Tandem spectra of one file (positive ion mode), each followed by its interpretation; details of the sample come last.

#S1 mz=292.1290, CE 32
277.9206   2 | 275.1026   62 [C14H15N2O4+] | 261.8896   2 | 248.1045   5 | 247.1072   3 |
170.0599   16 [C11H8NO+] | 160.0743   2 | 159.0918   100 [C10H11N2+] | 144.0811   18 [C10H10N+] | 132.0809   25 [C9H10N+] |
130.0653   24 [C9H8N+] | 121.0282   3 | 116.0346   3 | 60.0445   2
What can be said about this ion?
[M+H]+ of C14H17N3O4; probably Trp-Ser, NC(Cc1c[nH]c2ccccc12)C(=O)NC(CO)C(=O)O or a near isomer. tR 3.7 min.
Chance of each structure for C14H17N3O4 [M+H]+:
Trp-Ser, NC(Cc1c[nH]c2ccccc12)C(=O)NC(CO)C(=O)O 73%
not listed 27%

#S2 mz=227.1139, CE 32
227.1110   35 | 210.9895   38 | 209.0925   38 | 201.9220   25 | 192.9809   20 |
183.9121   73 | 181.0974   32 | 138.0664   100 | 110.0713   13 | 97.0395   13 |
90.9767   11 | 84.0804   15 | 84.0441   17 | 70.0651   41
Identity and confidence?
Best ion formula, uncertain: C9H15N4O3+. tR 3.7 min.

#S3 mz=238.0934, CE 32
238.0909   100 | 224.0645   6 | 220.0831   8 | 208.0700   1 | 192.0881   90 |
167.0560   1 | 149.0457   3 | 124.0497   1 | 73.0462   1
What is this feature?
Precursor loses CH2O2 to 192.0881. The spectrum may be mixed. tR 3.7 min.

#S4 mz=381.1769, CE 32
381.1817   11 [C17H25N4O6+ (precursor)] | 301.1226   12 | 234.1068   15 | 218.0666   11 [C8H12NO6+] | 147.0771   51 [C5H11N2O3+] |
136.0753   22 [C8H10NO+] | 130.0499   32 [C5H8NO3+] | 120.0811   23 [C8H10N+] | 110.0714   100 [C5H8N3+] | 84.0810   13 [C5H10N+] |
84.0446   33 [C4H6NO+] | 74.0601   23 [C3H8NO+] | 72.0810   17 [C4H10N+] | 56.0499   19 [C3H6N+]
Best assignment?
Best ion formula, uncertain: C17H25N4O6+. This ion alone may not settle the call. tR 3.7 min.

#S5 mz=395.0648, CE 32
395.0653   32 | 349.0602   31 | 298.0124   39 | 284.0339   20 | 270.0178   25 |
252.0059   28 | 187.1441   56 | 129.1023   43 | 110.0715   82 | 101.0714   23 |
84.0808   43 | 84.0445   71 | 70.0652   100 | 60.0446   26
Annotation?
Precursor loses CH2O2 to 349.0602. Fragments with one fitting formula: 129.1023 C6H13N2O+, 110.0715 C5H8N3+, 101.0714 C4H9N2O+, 84.0808 C5H10N+, 84.0445 C4H6NO+, 70.0652 C4H8N+, 60.0446 C2H6NO+. Ranked ion formulas (unconfirmed): C15H15N4O7S+, score 0.09. tR 3.7 min.

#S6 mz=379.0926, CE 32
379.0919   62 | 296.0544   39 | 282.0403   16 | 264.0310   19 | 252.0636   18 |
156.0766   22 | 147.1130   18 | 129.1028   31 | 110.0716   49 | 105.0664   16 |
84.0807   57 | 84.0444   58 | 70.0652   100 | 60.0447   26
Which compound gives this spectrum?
Fragments with one fitting formula: 156.0766 C6H10N3O2+, 147.1130 C6H15N2O2+, 129.1028 C6H13N2O+, 110.0716 C5H8N3+, 105.0664 C3H9N2O2+, 84.0807 C5H10N+, 84.0444 C4H6NO+, 70.0652 C4H8N+, 60.0447 C2H6NO+. tR 3.7 min.

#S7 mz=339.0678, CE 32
339.0658   15 [C11H19N2O6S2+ (precursor)] | 335.2078   19 | 240.1342   22 | 217.0635   36 [C8H13N2O3S+] | 200.0376   26 [C8H10NO3S+] |
186.1237   15 | 130.0501   17 [C5H8NO3+] | 129.1024   100 [C6H13N2O+] | 116.0707   22 [C5H10NO2+] | 102.0550   29 [C4H8NO2+] |
86.0964   21 [C5H12N+] | 84.0809   47 [C5H10N+] | 84.0445   37 [C4H6NO+] | 72.0809   67 [C4H10N+]
Best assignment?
Ion C11H19N2O6S2+, likely [M+H]+ of C11H18N2O6S2; structure open. A better scan would help confirm this. tR 3.7 min.
Chance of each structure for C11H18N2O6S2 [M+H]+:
NC(CSSCC(O)C(=O)O)C(=O)N1CCCC1C(=O)O (in silico) 15%
not listed 85%

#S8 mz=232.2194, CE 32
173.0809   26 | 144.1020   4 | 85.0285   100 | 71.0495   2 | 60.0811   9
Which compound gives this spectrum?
Unknown. The spectrum may be mixed. tR 3.7 min.

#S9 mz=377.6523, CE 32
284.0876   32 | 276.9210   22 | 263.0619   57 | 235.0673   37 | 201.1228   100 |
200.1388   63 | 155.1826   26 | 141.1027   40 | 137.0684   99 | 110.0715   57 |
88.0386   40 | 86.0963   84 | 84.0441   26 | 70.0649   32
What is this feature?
Fragments with one fitting formula: 141.1027 C7H13N2O+, 110.0715 C5H8N3+, 86.0963 C5H12N+, 84.0441 C4H6NO+, 70.0649 C4H8N+. tR 3.8 min.

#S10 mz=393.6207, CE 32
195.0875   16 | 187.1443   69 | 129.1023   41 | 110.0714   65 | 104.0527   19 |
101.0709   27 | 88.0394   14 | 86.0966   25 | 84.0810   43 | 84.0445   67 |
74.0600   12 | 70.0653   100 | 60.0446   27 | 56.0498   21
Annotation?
Fragments with one fitting formula: 129.1023 C6H13N2O+, 110.0714 C5H8N3+, 101.0709 C4H9N2O+, 88.0394 C3H6NO2+, 86.0966 C5H12N+, 84.0810 C5H10N+, 84.0445 C4H6NO+, 74.0600 C3H8NO+, 70.0653 C4H8N+, 60.0446 C2H6NO+, 56.0498 C3H6N+. The spectrum may be mixed. tR 3.8 min.

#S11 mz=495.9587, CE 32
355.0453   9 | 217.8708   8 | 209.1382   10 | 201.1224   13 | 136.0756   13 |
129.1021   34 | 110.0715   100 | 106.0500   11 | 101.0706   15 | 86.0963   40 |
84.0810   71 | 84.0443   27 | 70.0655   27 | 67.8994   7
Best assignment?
Fragments with one fitting formula: 136.0756 C8H10NO+, 129.1021 C6H13N2O+, 110.0715 C5H8N3+, 106.0500 C3H8NO3+, 101.0706 C4H9N2O+, 86.0963 C5H12N+, 84.0810 C5H10N+, 84.0443 C4H6NO+, 70.0655 C4H8N+. The spectrum may be mixed. tR 3.8 min.

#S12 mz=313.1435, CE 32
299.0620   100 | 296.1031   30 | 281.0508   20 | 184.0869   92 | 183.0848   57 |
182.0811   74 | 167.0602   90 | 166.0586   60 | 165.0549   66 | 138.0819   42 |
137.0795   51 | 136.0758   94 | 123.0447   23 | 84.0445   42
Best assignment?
Fragments with one fitting formula: 136.0758 C8H10NO+, 123.0447 C7H7O2+, 84.0445 C4H6NO+. tR 3.8 min.

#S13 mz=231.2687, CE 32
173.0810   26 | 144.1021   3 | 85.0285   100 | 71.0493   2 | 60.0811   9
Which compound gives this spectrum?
No confident match or formula. The spectrum may be mixed. tR 3.8 min.

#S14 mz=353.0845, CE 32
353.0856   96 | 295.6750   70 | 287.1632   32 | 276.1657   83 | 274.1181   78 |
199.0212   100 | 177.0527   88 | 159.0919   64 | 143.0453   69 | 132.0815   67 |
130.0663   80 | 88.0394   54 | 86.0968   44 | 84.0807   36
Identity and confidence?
Precursor loses C6H8O6 to 177.0527. Fragments with one fitting formula: 159.0919 C10H11N2+, 143.0453 C5H7N2O3+, 132.0815 C9H10N+, 88.0394 C3H6NO2+, 86.0968 C5H12N+, 84.0807 C5H10N+. The spectrum may be mixed. tR 3.8 min.

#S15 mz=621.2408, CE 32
577.2140   39 [C26H33N4O11+] | 553.1022   37 | 311.1251   72 [C14H19N2O6+] | 182.0832   100 [C12H10N2+•] | 165.0547   71 [C9H9O3+] |
136.0765   86 [C8H10NO+] | 110.0718   75 [C5H8N3+] | 64.0781   28
Best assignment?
Tentatively Glutamyltyrosine, NC(CCC(=O)NC(Cc1ccc(O)cc1)C(=O)O)C(=O)O or a related isomer (C14H18N2O6, [2M+H]+). This ion alone may not settle the call. tR 3.8 min.

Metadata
Species: Homo sapiens
Instrument: Thermo Q Exactive HF-X Orbitrap
Preparation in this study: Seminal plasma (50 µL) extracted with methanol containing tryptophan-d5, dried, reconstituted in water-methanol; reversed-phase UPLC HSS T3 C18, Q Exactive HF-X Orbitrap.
Birth outcome: Live birth
Clinical group: normal semen quality
Material: seminal plasma
Run details: seminal quality: NSQ
Study: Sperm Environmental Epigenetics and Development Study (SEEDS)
